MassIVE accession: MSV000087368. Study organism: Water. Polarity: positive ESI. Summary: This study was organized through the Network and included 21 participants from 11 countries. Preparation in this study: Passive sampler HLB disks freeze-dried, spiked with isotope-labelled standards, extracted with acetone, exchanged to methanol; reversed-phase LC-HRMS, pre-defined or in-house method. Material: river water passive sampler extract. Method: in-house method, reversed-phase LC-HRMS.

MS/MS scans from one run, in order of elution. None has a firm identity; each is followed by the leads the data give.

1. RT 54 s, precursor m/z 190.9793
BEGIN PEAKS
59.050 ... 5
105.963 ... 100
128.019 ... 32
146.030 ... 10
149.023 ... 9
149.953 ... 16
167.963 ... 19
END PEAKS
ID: Reads as inorganic or metal-containing ion. (p = 0.80)

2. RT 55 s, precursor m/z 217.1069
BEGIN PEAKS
53.040 ... 15 [C4H5+]
57.071 ... 14 [C4H9+]
89.060 ... 7 [C4H9O2+]
95.050 ... 51 [C6H7O+]
105.045 ... 15
111.044 ... 26 [C6H7O2+]
129.055 ... 8 [C6H9O3+ (loss of C4H8O2)]
142.004 ... 8
142.996 ... 100
143.999 ... 9
155.070 ... 38 [C8H11O3+ (loss of C2H6O2)]
160.022 ... 39
173.081 ... 29 [C8H13O4+ (loss of C2H4O)]
217.106 ... 19 [C10H17O5+ (precursor)]
END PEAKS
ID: Tentative composition C10H17O5+. (p = 0.52)

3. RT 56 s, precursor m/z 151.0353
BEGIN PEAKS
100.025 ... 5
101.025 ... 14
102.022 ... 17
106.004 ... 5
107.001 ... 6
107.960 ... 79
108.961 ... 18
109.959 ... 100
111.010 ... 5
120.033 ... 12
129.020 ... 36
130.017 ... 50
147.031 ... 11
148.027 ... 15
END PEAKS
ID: Probably not a sample metabolite as such: magnesium adduct ion, MgC5H7N2O2+. This scan alone may not settle the call. (p = 0.77)

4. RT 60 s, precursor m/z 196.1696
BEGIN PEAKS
55.055 ... 20 [C4H7+]
69.071 ... 71 [C5H9+]
81.070 ... 16 [C6H9+]
83.086 ... 32 [C6H11+]
84.045 ... 15 [C4H6NO+]
90.977 ... 100
95.086 ... 18 [C7H11+]
97.102 ... 17 [C7H13+ (loss of C5H9NO)]
100.076 ... 15 [C5H10NO+ (loss of C7H12)]
END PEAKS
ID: The ion is C12H22NO+. (p = 0.95)

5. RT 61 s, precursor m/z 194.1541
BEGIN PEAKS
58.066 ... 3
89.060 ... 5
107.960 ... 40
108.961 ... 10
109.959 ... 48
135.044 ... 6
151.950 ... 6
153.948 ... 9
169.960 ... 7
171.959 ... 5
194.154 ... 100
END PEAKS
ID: Tentative composition C12H20NO+. The call may need more than this one scan.

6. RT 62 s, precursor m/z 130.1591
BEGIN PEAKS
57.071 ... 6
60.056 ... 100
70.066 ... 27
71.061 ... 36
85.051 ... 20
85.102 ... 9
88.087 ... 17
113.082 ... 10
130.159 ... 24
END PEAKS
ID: Tentative composition C8H20N+. Much of the strong signal is not assigned to this ion.

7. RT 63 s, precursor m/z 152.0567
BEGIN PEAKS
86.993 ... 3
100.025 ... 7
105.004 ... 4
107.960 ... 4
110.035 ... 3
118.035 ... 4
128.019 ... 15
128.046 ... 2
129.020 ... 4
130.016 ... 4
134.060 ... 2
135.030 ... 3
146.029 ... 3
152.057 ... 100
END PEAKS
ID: The ion is C5H6N5O+.

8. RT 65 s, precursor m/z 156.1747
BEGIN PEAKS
55.055 ... 3 [C4H7+]
58.066 ... 45 [C3H8N+ (loss of C7H14)]
69.071 ... 3 [C5H9+ (loss of C5H13N)]
72.081 ... 3 [C4H10N+ (loss of C6H12)]
74.097 ... 2 [C4H12N+ (loss of C6H10)]
83.050 ... 2
83.086 ... 3 [C6H11+ (loss of C4H11N)]
156.175 ... 100 [C10H22N+ (precursor)]
END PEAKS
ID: The ion is C10H22N+. This scan alone may not settle the call. (p = 0.97)

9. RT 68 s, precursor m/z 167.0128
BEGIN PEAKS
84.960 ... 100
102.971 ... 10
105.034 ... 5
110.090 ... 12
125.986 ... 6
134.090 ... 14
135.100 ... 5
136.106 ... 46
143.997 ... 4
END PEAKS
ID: Reads as inorganic or metal-containing ion. This scan alone may not settle the call. (p = 0.78)

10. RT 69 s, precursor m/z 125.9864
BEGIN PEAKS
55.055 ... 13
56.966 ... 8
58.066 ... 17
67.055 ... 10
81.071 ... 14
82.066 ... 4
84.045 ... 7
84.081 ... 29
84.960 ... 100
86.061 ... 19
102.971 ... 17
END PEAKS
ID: Reads as inorganic or metal-containing ion. This scan alone may not settle the call. (p = 0.78)

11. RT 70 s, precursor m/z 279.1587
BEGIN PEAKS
57.071 ... 13 [C4H9+]
58.066 ... 6
86.097 ... 4
149.023 ... 100 [C8H5O3+]
150.027 ... 7
END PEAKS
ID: Tentatively Dibutyl phthalate, CCCCOC(=O)c1ccccc1C(=O)OCCCC or a related isomer (C16H22O4, [M+H]+). Class: Benzene and substituted derivatives. This scan alone may not settle the call. (p = 0.64).
Ranked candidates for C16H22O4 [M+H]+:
  Dibutyl phthalate, CCCCOC(=O)c1ccccc1C(=O)OCCCC (64%)
  Diisobutyl phthalate, CC(C)COC(=O)c1ccccc1C(=O)OCC(C)C (8%)
  other (28%)

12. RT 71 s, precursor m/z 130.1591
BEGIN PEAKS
57.071 ... 27 [C4H9+ (loss of C4H11N)]
58.066 ... 5 [C3H8N+ (loss of C5H12)]
60.057 ... 10
70.066 ... 6
71.061 ... 3
74.097 ... 8 [C4H12N+ (loss of C4H8)]
84.045 ... 3
84.081 ... 6
85.065 ... 5
85.102 ... 39 [C6H13+ (loss of C2H7N)]
97.008 ... 9
98.060 ... 3
112.076 ... 5
130.159 ... 100 [C8H20N+ (precursor)]
END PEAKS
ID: Tentative composition C8H20N+. (p = 0.87)

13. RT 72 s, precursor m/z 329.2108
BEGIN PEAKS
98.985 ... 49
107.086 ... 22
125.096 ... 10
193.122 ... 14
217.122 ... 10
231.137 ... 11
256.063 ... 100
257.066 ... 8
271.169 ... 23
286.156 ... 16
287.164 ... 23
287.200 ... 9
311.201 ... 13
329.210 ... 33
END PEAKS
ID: C21H29O3+; most likely C21H28O3 as [M+H]+. No structure assigned.

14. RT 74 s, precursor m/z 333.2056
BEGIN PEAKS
107.086 ... 28 [C8H11+]
109.101 ... 10 [C8H13+]
125.096 ... 23 [C8H13O+]
153.091 ... 49 [C9H13O2+]
193.123 ... 10 [C12H17O2+]
207.101 ... 94 [C12H15O3+]
208.105 ... 8
225.112 ... 8 [C12H17O4+]
257.153 ... 11
263.164 ... 26 [C16H23O3+ (loss of C4H6O)]
275.164 ... 100 [C17H23O3+ (loss of C3H6O)]
276.167 ... 19
315.195 ... 10 [C20H27O3+ (loss of H2O)]
315.232 ... 10
END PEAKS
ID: Tentatively Cannabichromanon, CCCCCc1cc(O)c2c(c1)OC(C)(C)C(CCC(C)=O)C2=O or a related isomer (C20H28O4, [M+H]+). Class: Benzopyrans. (p = 0.52).
Ranked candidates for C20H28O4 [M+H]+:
  Cannabichromanon, CCCCCc1cc(O)c2c(c1)OC(C)(C)C(CCC(C)=O)C2=O (47%)
  other (53%)

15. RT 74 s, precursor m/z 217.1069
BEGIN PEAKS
53.040 ... 16 [C4H5+]
57.071 ... 14 [C4H9+]
89.060 ... 11 [C4H9O2+]
95.050 ... 46 [C6H7O+]
96.053 ... 9
101.060 ... 9 [C5H9O2+]
105.045 ... 16
111.044 ... 34 [C6H7O2+]
129.055 ... 12 [C6H9O3+ (loss of C4H8O2)]
142.996 ... 100
155.070 ... 53 [C8H11O3+ (loss of C2H6O2)]
160.022 ... 41
173.081 ... 45 [C8H13O4+ (loss of C2H4O)]
217.106 ... 32 [C10H17O5+ (precursor)]
END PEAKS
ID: Tentative composition C10H17O5+. (p = 0.52)
